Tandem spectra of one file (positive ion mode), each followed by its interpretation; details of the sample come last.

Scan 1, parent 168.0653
[(94.060,16);(95.059,8);(96.043,42) (C5H6NO+ (C3H4O2 lost));(97.053,5);(98.055,12);(99.003,9);(99.058,15);(106.034,7);(108.044,15) (C6H6NO+ (C2H4O2 lost));(111.042,7) (C6H7O2+ (C2H3NO lost));(120.043,5) (C7H6NO+ (CH4O2 lost));(122.058,100) (C7H8NO+ (CH2O2 lost));(122.865,3);(123.052,8);(124.036,9);(126.053,52) (C6H8NO2+ (C2H2O lost));(132.044,8) (C8H6NO+ (2 H2O lost));(140.069,6) (C7H10NO2+ (CO lost));(142.051,7);(150.052,32) (C8H8NO2+ (H2O lost));(151.104,7);(168.064,19) (C8H10NO3+ precursor)]
-> Best ion formula, uncertain: C8H10NO3+. Estimated probability 0.53. Observed at 721 s.

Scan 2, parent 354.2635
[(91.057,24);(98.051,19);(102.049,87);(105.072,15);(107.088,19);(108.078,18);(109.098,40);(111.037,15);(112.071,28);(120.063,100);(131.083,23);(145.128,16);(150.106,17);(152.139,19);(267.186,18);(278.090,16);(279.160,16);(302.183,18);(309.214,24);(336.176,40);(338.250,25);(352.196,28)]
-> Best ion formula, uncertain: C20H36NO4+. Another ion of the same compound would help confirm this. Some main peaks are unassigned, so the spectrum may be mixed. Observed at 741 s.

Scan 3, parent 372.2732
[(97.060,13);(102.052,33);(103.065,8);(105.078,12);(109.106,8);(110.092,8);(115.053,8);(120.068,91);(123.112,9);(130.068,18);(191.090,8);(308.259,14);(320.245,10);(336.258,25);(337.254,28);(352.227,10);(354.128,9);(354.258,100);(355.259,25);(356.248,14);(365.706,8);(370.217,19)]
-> C20H38NO5+; most likely C20H37NO5 as [M+H]+. No structure assigned. Some main peaks are unassigned, so the spectrum may be mixed. Observed at 744 s.

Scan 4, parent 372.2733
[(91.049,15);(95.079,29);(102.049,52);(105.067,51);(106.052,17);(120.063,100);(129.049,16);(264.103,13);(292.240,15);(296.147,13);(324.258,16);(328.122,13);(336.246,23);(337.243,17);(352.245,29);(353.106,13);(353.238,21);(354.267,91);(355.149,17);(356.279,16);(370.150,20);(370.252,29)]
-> Best ion formula, uncertain: C20H38NO5+. A better scan would help confirm this. Some main peaks are unassigned, so the spectrum may be mixed. Observed at 754 s.

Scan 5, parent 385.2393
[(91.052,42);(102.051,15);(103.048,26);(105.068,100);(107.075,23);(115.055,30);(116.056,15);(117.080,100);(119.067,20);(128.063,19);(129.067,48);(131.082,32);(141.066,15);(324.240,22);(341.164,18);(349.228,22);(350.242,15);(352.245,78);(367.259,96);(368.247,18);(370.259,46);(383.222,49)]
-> Best ion formula, uncertain: C24H33O4+. A better scan would help confirm this. Some main peaks are unassigned, so the spectrum may be mixed. Observed at 754 s.

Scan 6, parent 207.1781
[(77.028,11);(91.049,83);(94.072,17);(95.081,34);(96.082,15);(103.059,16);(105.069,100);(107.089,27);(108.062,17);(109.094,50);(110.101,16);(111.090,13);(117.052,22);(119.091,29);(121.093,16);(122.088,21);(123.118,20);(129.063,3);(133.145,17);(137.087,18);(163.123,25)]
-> No confident match or formula. Observed at 756 s.

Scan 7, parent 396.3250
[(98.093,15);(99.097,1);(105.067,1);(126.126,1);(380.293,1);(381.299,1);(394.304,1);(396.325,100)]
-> Composition C27H42NO+; not identified further. Observed at 774 s.

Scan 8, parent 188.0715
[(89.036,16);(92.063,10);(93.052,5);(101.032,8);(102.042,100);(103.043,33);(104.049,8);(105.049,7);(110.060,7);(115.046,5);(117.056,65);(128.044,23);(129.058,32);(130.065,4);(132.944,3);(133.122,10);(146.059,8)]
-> Not annotated. Observed at 787 s.

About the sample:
Sample origin: Bacillus velezensis
Mass spectrometer: micrOTOF-Q II
Study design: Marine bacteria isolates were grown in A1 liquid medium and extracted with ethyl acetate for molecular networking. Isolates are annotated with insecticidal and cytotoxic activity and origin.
Insecticidal activity class: C
Extract: ethyl acetate
Material: bacterial culture extract
Medium: A1 liquid medium
Method: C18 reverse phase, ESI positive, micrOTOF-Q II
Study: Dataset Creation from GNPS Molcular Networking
Keywords: Marine, Bacteria
Accession: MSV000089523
